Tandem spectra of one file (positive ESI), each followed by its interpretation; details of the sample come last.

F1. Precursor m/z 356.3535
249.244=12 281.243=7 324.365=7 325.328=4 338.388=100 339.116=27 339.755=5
Composition C22H46NO2+; not identified further. Much of the strong signal is not assigned to this ion. Retention time: 11.1 min.

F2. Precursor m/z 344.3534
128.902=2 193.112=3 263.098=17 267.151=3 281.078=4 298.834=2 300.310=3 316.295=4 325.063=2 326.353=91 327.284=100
Composition C21H46NO2+; not identified further. This scan alone may not settle the call. Much of the strong signal is not assigned to this ion. Retention time: 11.4 min.

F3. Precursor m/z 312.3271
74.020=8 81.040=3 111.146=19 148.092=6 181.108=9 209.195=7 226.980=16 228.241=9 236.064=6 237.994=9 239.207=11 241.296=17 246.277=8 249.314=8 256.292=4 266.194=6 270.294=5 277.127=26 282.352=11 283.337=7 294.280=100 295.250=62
Best ion formula, uncertain: C20H42NO+. This scan alone may not settle the call. Much of the strong signal is not assigned to this ion. Retention time: 11.5 min.

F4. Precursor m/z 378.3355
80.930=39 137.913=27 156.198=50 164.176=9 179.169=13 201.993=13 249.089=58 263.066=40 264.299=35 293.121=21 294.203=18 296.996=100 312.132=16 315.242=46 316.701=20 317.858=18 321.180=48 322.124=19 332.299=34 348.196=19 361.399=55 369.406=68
Composition C22H45NNaO2+; not identified further. Another ion of the same compound would help confirm this. Much of the strong signal is not assigned to this ion. Retention time: 11.2 min.

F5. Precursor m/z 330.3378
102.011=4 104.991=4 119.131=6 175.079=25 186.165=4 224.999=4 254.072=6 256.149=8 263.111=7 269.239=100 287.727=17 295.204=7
Best ion formula, uncertain: C20H44NO2+. Much of the strong signal is not assigned to this ion. Retention time: 11.6 min.

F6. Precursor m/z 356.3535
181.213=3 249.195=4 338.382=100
Composition C22H46NO2+; not identified further. Much of the strong signal is not assigned to this ion. Retention time: 11.6 min.

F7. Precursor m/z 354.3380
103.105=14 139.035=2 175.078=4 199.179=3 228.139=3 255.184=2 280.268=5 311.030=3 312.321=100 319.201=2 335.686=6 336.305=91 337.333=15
Best ion formula, uncertain: C22H44NO2+. This scan alone may not settle the call. Much of the strong signal is not assigned to this ion. Retention time: 11.1 min.

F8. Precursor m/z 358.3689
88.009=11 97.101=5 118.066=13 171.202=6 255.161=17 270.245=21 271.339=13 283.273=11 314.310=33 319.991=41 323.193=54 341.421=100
Best ion formula, uncertain: C22H48NO2+. Much of the strong signal is not assigned to this ion. Retention time: 11.3 min.

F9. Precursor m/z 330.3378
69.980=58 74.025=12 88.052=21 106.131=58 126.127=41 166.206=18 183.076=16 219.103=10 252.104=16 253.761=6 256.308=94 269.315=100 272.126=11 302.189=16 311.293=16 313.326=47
Best ion formula, uncertain: C20H44NO2+. Much of the strong signal is not assigned to this ion. Retention time: 11.2 min.

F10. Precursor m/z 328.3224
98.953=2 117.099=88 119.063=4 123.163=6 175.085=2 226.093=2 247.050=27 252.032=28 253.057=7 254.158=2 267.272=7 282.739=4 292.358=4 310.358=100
Best ion formula, uncertain: C20H42NO2+. Much of the strong signal is not assigned to this ion. Retention time: 11.2 min.

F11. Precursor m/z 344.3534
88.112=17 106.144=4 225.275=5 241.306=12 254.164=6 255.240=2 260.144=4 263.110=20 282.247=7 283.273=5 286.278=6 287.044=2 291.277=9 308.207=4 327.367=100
Best ion formula, uncertain: C21H46NO2+. Much of the strong signal is not assigned to this ion. Retention time: 11.1 min.

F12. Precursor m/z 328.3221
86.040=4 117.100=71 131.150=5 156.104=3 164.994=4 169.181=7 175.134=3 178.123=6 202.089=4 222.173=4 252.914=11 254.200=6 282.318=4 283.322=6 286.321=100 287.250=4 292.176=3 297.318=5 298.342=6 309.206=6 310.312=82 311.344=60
Composition C20H42NO2+; not identified further. Retention time: 11.3 min.

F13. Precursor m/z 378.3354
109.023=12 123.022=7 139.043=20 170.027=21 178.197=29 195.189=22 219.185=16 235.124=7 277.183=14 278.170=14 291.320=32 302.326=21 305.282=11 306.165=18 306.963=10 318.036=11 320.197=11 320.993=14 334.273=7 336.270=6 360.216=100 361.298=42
Best ion formula, uncertain: C22H45NNaO2+. Another ion of the same compound would help confirm this. Much of the strong signal is not assigned to this ion. Retention time: 11.6 min.

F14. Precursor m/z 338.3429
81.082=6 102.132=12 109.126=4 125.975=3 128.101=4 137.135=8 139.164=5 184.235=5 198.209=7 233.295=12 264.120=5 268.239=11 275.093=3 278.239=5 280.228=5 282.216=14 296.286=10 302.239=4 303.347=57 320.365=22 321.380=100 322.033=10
Best ion formula, uncertain: C22H44NO+. This scan alone may not settle the call. Much of the strong signal is not assigned to this ion. Retention time: 11.4 min.

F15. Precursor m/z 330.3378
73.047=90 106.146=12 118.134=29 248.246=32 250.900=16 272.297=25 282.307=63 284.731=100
Composition C20H44NO2+; not identified further. Much of the strong signal is not assigned to this ion. Retention time: 11.1 min.

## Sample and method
Species: Homo sapiens
MS platform: LTQ Orbitrap Velos
Sample: time: 48 h; strain: HEK293T; material: cells; treatment: viral protein orf7b plasmid
Title: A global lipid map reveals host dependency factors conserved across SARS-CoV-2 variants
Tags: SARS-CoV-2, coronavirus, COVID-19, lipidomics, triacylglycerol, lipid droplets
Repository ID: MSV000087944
